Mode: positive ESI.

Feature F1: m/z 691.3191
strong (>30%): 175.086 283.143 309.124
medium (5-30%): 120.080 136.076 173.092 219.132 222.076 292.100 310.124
Best ion formula, uncertain: C33H47N4O12+. This scan alone may not settle the call. Confidence 0.69. Retention time: 196 s.
Annotated peaks: 120.080 C8H10N+ | 136.076 C8H10NO+ | 173.092 C7H13N2O3+ | 175.086 C10H11N2O+ | 222.076 C11H12NO4+ | 283.143 C17H19N2O2+ | 292.100 C21H12N2+• | 309.124 C18H17N2O3+

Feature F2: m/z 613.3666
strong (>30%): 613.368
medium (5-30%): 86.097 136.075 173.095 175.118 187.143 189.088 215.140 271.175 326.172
Ion C27H49N8O8+, likely [M+H]+ of C27H48N8O8; structure open. Confidence 0.86. Retention time: 201 s.
Annotated peaks: 86.097 C5H12N+ | 136.075 C8H10NO+ | 173.095 C10H11N3+• | 175.118 C6H15N4O2+ | 215.140 C10H19N2O3+ | 271.175 C10H21N7O2+• | 613.368 C27H49N8O8+ (precursor)

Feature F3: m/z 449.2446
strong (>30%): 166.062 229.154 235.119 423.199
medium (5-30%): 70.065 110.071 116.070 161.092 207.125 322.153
Likely magnesium adduct ion: MgC17H37N4O8+. Confidence 0.81. Retention time: 219 s.

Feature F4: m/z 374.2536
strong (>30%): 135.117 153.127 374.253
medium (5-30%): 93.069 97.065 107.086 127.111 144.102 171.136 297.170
Ion C19H36NO6+, likely [M+H]+ of C19H35NO6; structure open. Confidence 0.79. Retention time: 237 s.
Structure candidates for C19H35NO6 [M+H]+, most likely first: CCCCCC(O)C1CCC(CC(=O)OC(CC(=O)[O-])C[N+](C)(C)C)O1 (in silico) 0.12 | not listed 0.88
Annotated peaks: 93.069 C7H9+ | 97.065 C6H9O+ | 107.086 C8H11+ | 127.111 C8H15O+ | 135.117 C10H15+ | 144.102 C7H14NO2+ | 153.127 C10H17O+ | 297.170 C16H25O5+ loss of C3H11NO | 374.253 C19H36NO6+ (precursor)

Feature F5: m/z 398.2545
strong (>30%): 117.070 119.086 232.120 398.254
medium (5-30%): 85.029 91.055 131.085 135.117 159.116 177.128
Small ions: 159.116 C12H15+, 135.117 C10H15+, 131.085 C10H11+, 117.070 C9H9+, 91.055 C7H7+. Possible markers: 91.055 (benzyl or tropylium). No confident formula. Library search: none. Retention time: 238 s.

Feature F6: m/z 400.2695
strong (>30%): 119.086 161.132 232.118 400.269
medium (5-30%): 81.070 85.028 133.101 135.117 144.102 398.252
Tentatively the lipid CAR 14:2;O2 (C21H37NO6, [M+H]+). Confidence 0.82. Retention time: 240 s.
Annotated peaks: 81.070 C6H9+ | 85.028 C4H5O2+ | 119.086 C9H11+ | 133.101 C10H13+ | 135.117 C10H15+ | 144.102 C7H14NO2+ | 161.132 C12H17+ | 232.118 C10H18NO5+ | 400.269 C21H38NO6+ (precursor)

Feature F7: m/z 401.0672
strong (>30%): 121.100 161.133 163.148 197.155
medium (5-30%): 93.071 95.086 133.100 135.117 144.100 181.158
Small ions: 163.148 C12H19+, 161.133 C12H17+, 135.117 C10H15+, 95.086 C7H11+. No confident formula. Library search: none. Retention time: 243 s.

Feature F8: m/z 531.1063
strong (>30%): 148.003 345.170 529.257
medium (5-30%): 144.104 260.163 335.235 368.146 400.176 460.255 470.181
The ion is C30H20NaO8+. This scan alone may not settle the call. Some main peaks are unassigned, so the spectrum may be mixed. Retention time: 244 s.

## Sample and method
Source: Acinonyx jubatus
MS platform: maXis
This injection: treatment: beef-only diet; method: C18 UHPLC, maXis Q-TOF, positive mode; material: feces; extract: 50% methanol
Dataset: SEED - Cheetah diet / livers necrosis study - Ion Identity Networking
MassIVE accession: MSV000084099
